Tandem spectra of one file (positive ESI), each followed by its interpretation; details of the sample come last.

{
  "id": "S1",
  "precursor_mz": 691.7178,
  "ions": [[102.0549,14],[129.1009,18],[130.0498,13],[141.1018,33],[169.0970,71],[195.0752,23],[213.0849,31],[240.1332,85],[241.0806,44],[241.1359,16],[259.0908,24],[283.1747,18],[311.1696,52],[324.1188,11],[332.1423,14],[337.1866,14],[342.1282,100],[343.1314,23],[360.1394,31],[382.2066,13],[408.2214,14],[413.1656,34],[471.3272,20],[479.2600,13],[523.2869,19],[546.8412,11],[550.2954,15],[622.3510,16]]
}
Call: By mass alone: 130.0498 C5H8NO3+, 102.0549 C4H8NO2+. tR 190 s.

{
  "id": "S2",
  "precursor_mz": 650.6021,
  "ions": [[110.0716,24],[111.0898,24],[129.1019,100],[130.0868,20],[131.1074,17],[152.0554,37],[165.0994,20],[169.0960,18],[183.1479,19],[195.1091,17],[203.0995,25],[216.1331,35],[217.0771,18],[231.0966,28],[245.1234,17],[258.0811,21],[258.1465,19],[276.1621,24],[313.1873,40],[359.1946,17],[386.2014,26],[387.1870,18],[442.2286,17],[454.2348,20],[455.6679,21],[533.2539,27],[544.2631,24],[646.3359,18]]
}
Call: By mass alone: 131.1074 C7H15O2+, 130.0868 C6H12NO2+. tR 165 s.

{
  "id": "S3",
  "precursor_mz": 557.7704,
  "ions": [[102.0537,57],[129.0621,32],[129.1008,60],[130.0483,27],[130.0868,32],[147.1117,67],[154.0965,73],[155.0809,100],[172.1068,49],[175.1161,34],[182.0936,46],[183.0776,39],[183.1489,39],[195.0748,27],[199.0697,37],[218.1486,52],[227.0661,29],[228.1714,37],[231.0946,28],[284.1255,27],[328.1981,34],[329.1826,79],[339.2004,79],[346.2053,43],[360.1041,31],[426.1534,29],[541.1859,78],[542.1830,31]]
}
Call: By mass alone: 130.0868 C6H12NO2+, 102.0537 C4H8NO2+. tR 161 s.

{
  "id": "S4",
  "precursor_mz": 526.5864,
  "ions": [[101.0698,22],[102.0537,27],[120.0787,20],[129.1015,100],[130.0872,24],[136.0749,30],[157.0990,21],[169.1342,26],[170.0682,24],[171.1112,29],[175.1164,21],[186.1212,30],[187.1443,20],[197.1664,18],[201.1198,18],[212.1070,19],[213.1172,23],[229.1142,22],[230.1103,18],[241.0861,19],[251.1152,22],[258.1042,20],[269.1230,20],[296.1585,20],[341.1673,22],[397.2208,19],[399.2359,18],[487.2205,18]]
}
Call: By mass alone: 169.1342 C9H17N2O+, 102.0537 C4H8NO2+, 101.0698 C4H9N2O+. tR 163 s.

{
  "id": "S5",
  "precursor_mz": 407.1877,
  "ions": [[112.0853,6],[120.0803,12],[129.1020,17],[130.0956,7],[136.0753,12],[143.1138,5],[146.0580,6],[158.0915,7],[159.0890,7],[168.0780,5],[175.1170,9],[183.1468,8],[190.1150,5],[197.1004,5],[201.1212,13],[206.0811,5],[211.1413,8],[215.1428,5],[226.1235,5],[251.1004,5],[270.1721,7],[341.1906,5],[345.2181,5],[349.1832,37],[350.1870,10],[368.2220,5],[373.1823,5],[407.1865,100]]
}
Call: By mass alone: 130.0956 C5H12N3O+. tR 185 s.

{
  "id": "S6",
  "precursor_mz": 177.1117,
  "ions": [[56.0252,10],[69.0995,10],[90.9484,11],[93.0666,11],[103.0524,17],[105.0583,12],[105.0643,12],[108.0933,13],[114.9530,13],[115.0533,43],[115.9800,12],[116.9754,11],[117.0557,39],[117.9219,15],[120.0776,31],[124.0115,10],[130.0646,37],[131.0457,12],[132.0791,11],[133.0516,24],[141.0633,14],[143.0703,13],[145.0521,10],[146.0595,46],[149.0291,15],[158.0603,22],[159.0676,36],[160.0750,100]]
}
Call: By mass alone: 130.0646 C9H8N+. Possible markers: 130.0646 (indole methylene). tR 84 s.

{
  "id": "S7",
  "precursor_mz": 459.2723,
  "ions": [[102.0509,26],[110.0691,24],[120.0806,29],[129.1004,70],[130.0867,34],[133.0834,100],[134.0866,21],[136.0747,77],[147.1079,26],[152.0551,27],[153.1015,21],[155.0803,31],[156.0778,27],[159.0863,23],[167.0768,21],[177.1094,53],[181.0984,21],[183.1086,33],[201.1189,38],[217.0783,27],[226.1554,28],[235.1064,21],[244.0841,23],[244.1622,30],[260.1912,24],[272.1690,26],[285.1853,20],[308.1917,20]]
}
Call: By mass alone: 130.0867 C6H12NO2+. tR 206 s.

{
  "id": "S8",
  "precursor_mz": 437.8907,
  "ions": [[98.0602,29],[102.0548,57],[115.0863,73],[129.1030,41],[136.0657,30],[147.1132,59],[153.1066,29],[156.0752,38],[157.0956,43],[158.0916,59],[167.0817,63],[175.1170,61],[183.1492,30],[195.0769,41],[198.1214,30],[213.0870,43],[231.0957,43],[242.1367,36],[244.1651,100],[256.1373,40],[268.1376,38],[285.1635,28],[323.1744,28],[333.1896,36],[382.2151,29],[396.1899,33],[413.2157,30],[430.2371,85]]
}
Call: By mass alone: 115.0863 C5H11N2O+, 102.0548 C4H8NO2+. tR 151 s.

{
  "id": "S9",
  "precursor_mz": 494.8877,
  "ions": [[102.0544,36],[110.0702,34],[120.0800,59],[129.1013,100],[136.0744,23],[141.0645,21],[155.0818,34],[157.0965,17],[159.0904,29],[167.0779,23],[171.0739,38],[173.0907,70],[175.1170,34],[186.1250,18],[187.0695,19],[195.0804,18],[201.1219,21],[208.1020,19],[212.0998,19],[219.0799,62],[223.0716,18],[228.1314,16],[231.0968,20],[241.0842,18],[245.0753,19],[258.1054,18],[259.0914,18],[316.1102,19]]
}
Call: By mass alone: 102.0544 C4H8NO2+. tR 180 s.

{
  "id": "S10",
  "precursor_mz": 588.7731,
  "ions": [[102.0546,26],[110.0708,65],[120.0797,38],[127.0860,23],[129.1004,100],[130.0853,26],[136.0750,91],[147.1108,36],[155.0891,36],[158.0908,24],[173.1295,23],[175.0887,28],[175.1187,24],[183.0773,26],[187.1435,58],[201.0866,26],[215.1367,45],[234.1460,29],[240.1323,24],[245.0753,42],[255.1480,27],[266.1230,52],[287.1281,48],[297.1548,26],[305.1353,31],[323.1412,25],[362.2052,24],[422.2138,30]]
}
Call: By mass alone: 147.1108 C6H15N2O2+, 102.0546 C4H8NO2+. tR 197 s.

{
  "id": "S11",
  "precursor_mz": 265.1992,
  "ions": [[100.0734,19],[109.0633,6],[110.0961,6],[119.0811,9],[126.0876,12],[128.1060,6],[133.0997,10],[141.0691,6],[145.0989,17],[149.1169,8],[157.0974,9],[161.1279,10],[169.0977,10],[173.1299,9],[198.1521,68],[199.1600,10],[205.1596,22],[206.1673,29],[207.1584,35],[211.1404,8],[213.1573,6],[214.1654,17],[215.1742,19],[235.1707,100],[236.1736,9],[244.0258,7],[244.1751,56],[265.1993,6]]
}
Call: By mass alone: 149.1169 C7H17O3+, 110.0961 C7H12N+. tR 228 s.

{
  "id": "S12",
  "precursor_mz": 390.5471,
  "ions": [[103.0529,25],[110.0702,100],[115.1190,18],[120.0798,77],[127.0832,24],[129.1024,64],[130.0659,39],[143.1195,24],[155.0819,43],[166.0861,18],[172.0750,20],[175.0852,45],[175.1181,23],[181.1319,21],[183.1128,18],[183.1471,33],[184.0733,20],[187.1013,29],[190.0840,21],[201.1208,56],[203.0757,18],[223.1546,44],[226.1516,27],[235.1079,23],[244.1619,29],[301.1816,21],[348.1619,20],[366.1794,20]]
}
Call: Unknown. tR 221 s.

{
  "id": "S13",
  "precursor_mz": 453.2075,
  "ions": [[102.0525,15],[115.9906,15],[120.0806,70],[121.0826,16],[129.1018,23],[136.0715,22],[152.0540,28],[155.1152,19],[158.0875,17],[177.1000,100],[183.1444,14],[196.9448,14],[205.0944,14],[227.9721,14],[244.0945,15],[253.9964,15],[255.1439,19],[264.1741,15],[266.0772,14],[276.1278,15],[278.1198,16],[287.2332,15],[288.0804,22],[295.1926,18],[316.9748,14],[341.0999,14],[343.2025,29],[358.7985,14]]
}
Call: No confident match or formula. tR 131 s.

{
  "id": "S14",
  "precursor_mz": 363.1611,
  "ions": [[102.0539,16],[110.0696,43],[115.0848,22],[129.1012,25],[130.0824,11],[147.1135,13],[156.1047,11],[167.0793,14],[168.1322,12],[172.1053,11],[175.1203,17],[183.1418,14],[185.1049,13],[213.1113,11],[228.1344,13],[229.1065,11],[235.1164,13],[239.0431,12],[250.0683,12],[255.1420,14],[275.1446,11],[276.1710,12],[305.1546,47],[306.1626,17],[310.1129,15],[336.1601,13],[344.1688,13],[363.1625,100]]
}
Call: By mass alone: 115.0848 C5H11N2O+, 102.0539 C4H8NO2+. tR 164 s.

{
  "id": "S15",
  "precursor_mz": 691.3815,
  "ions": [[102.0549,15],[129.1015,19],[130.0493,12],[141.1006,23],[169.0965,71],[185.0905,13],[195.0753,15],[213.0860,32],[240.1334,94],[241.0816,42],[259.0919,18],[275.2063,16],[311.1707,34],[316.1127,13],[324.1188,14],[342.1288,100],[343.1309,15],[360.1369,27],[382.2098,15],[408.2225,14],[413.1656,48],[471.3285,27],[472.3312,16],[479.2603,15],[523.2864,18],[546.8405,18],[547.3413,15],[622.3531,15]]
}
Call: By mass alone: 130.0493 C5H8NO3+, 102.0549 C4H8NO2+. tR 189 s.

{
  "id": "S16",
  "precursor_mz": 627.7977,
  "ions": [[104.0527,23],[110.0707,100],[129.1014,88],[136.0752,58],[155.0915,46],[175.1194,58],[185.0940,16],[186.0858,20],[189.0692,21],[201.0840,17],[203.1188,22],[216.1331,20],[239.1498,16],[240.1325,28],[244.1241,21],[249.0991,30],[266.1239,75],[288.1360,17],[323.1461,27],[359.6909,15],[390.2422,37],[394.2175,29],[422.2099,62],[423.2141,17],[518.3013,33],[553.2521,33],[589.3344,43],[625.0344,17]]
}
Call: No annotation. tR 186 s.

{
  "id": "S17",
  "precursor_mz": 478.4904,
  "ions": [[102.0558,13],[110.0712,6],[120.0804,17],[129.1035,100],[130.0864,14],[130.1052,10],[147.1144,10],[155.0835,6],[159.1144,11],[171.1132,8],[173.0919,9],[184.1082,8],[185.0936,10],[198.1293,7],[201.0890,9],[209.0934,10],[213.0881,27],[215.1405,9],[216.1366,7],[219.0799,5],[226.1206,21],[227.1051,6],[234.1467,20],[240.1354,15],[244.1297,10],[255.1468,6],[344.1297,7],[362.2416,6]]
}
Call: By mass alone: 102.0558 C4H8NO2+. tR 223 s.

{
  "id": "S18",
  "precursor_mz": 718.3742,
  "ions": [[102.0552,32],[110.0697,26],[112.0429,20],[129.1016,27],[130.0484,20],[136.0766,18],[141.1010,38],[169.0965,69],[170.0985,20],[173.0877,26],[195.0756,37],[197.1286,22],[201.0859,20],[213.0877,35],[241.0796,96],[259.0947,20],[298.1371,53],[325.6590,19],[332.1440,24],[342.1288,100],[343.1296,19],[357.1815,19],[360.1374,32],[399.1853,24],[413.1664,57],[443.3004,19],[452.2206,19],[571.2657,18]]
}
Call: By mass alone: 102.0552 C4H8NO2+. tR 175 s.

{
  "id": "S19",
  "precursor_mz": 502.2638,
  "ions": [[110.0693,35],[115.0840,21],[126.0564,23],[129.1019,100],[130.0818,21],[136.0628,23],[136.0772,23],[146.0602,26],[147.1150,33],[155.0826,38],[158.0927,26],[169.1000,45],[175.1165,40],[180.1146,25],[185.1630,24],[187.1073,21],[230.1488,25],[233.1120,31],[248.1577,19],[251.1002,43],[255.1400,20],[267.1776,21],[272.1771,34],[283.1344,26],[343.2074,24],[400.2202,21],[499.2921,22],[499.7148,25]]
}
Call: No annotation. tR 153 s.

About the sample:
Sample origin: Homo sapiens
Instrument: maXis
Preparation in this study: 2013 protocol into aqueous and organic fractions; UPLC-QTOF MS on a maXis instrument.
This injection: method: aqueous extract, maXis; material: gastrointestinal mucosal biopsy or stool
Title: Human dataset
Keywords: Human, Gastrointestinal tract
Repository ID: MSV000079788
